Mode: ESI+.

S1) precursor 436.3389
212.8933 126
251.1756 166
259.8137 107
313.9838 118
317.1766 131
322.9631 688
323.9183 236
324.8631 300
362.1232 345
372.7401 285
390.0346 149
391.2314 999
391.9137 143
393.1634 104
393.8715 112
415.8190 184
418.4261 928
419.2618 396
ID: Tentative composition C26H46NO4+. Some main peaks are unassigned, so the spectrum may be mixed. Retention 0.3 min.

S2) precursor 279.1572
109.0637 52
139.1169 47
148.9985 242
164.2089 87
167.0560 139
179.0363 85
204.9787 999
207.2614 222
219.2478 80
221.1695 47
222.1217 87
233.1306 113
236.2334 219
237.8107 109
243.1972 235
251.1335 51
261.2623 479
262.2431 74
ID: Tentative composition C16H23O4+. A better scan would help confirm this. Some main peaks are unassigned, so the spectrum may be mixed. Retention 0.4 min.

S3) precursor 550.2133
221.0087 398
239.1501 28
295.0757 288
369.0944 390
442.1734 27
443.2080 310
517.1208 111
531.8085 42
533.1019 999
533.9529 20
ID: Reads as siloxane background ion. A better scan would help confirm this. (p = 0.93). Retention 0.2 min.

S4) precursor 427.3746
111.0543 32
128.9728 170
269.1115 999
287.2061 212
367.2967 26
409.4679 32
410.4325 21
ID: Composition C26H51O4+; not identified further. A better scan would help confirm this. Some main peaks are unassigned, so the spectrum may be mixed. Retention 0.5 min.

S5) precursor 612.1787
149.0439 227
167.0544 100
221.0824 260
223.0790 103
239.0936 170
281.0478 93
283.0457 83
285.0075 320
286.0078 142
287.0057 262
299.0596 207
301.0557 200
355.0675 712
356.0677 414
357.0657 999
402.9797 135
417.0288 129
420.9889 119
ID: Reads as siloxane background ion. A better scan would help confirm this. (p = 0.92). Retention 0.5 min.

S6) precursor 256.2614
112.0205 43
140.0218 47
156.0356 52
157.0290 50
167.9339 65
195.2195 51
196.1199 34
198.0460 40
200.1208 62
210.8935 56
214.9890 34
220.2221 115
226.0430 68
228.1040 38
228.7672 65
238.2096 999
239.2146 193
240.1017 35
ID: Tentative composition C16H34NO+. Some main peaks are unassigned, so the spectrum may be mixed. Retention 0.1 min.

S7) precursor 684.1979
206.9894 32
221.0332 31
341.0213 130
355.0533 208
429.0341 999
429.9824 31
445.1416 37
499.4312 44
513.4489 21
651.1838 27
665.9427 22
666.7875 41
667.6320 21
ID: Reads as siloxane background ion. A better scan would help confirm this. (p = 0.93). Retention 0.4 min.

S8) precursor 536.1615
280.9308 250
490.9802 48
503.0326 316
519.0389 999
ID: Reads as siloxane background ion. A better scan would help confirm this. (p = 0.93). Retention 0.2 min.

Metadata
Organism or sample type: Mus musculus
Study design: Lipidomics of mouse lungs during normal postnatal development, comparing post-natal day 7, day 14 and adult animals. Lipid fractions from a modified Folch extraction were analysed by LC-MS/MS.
Sample metadata: strain: C57BL/6J; method: LC-MS/MS lipidomics, HSS T3 column, Velos Orbitrap, positive mode; material: lung
Title: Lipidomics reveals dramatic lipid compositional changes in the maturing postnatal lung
Tags: lipidomics, metabolomics, lung, development, proteomics
Repository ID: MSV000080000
